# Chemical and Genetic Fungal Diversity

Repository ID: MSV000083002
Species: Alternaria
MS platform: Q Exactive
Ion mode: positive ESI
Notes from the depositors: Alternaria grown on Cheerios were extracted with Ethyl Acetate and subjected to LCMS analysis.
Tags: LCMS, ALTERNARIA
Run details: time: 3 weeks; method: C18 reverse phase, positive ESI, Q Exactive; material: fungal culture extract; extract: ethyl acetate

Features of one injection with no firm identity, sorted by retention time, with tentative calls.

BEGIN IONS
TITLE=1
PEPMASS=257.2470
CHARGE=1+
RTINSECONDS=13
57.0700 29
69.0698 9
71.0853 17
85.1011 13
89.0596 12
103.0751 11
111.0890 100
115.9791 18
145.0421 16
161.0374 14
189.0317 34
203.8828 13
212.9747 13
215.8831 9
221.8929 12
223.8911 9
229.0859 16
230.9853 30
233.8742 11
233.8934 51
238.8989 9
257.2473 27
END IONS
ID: Best ion formula, uncertain: C16H33O2+. A better scan would help confirm this. Much of the strong signal is not assigned to this ion.

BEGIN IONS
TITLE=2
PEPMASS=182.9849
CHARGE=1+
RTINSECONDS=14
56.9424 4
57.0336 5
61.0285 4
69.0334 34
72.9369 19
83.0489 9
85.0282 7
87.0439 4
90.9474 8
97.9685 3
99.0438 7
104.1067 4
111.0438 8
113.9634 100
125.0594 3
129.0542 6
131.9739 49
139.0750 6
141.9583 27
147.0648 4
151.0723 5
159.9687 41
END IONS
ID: Likely inorganic or metal-containing ion.

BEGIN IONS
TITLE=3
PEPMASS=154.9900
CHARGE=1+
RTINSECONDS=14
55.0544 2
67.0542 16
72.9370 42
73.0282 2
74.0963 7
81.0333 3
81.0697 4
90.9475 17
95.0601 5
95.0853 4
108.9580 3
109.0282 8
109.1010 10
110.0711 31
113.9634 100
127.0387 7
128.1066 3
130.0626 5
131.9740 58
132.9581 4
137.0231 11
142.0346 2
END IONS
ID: Likely inorganic or metal-containing ion.

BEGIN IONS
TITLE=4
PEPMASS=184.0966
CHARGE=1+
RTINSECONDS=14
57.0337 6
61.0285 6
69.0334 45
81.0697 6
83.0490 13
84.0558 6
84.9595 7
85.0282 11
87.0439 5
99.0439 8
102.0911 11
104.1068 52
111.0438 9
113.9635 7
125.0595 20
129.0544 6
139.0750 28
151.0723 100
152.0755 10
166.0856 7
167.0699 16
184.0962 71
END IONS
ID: Best ion formula, uncertain: C9H14NO3+.

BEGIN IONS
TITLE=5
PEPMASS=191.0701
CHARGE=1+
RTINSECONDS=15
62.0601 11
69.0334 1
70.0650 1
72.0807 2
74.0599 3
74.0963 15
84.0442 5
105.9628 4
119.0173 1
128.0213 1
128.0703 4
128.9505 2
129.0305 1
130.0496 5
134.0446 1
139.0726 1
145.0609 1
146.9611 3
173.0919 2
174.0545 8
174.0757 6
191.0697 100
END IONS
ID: Best ion formula, uncertain: C11H11O3+. A better scan would help confirm this.

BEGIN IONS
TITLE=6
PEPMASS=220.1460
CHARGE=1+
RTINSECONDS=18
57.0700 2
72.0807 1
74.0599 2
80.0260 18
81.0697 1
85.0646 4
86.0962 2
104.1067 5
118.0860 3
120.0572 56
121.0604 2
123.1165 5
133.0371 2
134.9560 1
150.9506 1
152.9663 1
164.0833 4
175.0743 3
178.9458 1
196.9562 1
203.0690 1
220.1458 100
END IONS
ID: Ion C11H23ClNO+, likely [M+H]+ of C11H22ClNO; structure open.
Possible structures for C11H22ClNO [M+H]+ (probability): CC1(C)CC(O)CC(C)(C)N1CCCl (in silico) (16%); other (84%)
Assigned peaks: m/z 80.0260 C2H7ClN+ (C9H16O lost); m/z 85.0646 C5H9O+ (C6H14ClN lost); m/z 104.1067 C5H14NO+ (C6H9Cl lost); m/z 120.0572 C5H11ClN+ (C6H12O lost); m/z 123.1165 C9H15+ (C2H8ClNO lost); m/z 164.0833 C7H15ClNO+ (C4H8 lost); m/z 220.1458 C11H23ClNO+ (precursor)

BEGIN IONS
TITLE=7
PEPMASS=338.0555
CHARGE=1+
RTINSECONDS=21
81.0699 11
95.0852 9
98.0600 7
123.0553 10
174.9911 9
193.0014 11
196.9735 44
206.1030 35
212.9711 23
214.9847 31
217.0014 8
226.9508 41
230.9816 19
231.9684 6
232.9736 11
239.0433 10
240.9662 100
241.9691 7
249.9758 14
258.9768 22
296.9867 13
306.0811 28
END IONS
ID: Likely inorganic or metal-containing ion. A better scan would help confirm this.

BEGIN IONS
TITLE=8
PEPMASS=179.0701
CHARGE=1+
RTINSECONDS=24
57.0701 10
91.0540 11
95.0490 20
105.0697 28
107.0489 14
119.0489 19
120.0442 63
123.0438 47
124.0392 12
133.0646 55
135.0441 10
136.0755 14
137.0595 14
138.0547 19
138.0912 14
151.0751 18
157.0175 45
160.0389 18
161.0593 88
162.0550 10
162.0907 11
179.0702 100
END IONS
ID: Ion C10H11O3+, likely [M+H]+ of C10H10O3; structure open.
Assigned peaks: m/z 91.0540 C7H7+ (C3H4O3 lost); m/z 95.0490 C6H7O+ (C4H4O2 lost); m/z 105.0697 C8H9+ (C2H2O3 lost); m/z 107.0489 C7H7O+ (C3H4O2 lost); m/z 119.0489 C8H7O+ (C2H4O2 lost); m/z 123.0438 C7H7O2+ (C3H4O lost); m/z 133.0646 C9H9O+ (CH2O2 lost); m/z 135.0441 C8H7O2+ (C2H4O lost); m/z 137.0595 C8H9O2+ (C2H2O lost); m/z 151.0751 C9H11O2+ (CO lost); m/z 161.0593 C10H9O2+ (H2O lost); m/z 179.0702 C10H11O3+ (precursor)
